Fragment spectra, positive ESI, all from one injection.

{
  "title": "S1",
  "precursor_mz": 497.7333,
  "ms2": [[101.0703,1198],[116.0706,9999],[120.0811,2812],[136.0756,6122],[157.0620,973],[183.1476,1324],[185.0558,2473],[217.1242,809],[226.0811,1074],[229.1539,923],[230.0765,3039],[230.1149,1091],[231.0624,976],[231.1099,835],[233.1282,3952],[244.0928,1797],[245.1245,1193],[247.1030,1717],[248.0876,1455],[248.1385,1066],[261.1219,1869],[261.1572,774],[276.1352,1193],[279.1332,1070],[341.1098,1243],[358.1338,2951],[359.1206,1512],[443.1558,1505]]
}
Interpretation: Fragments with one fitting formula: 116.0706 C5H10NO2+, 101.0703 C4H9N2O+. Formula: undetermined. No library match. RT 3.8 min.

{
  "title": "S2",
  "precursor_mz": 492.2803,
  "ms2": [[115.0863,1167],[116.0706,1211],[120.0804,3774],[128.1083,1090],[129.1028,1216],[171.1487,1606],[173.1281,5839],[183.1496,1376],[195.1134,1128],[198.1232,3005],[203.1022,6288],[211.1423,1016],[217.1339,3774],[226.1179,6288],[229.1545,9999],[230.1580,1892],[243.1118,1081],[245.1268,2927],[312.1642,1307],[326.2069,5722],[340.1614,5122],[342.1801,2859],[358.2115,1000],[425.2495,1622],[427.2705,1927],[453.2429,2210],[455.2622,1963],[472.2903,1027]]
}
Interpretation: Tentative composition C22H39N5NaO6+. This spectrum alone may not be enough to confirm it. RT 3.8 min.
Annotated peaks: 115.0863 = C5H11N2O+; 116.0706 = C5H10NO2+; 128.1083 = C7H14NO+; 129.1028 = C6H13N2O+; 171.1487 = C9H19N2O+; 183.1496 = C10H19N2O+; 217.1339 = C13H17N2O+

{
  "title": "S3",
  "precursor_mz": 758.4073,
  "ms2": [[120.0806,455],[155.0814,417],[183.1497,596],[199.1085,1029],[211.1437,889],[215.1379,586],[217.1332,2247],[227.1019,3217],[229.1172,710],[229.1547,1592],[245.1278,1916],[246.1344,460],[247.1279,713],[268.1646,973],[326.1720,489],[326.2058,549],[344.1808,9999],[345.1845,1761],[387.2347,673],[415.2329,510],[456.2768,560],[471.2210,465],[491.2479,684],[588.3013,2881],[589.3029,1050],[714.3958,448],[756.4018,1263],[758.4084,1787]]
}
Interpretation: Likely formula C37H55N7O10 ([M+H]+, ion C37H56N7O10+). RT 3.8 min.
Annotated peaks: 120.0806 = C8H10N+; 155.0814 = C7H11N2O2+; 183.1497 = C10H19N2O+; 199.1085 = C9H15N2O3+; 211.1437 = C11H19N2O2+; 215.1379 = C10H19N2O3+; 217.1332 = C13H17N2O+; 229.1547 = C11H21N2O3+; 245.1278 = C14H17N2O2+
Structure candidates for C37H55N7O10 [M+H]+, most likely first: CC(NC(=O)C(N)C(C)C)C(=O)N1CCCC1C(=O)NC(Cc1ccccc1)C(=O)N1CCCC1C(=O)NC(CCC(=O)O)C(=O)NC(C(=O)O)C(C)C (in silico) 0.22; something else 0.78

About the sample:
Source given for the study: environmental samples
Mass spectrometer: maXis
Preparation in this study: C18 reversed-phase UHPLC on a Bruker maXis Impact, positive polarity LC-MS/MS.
Material: bacterial isolate
Setting: cave
Dataset: Cave Bacteria Metabolic Profiling
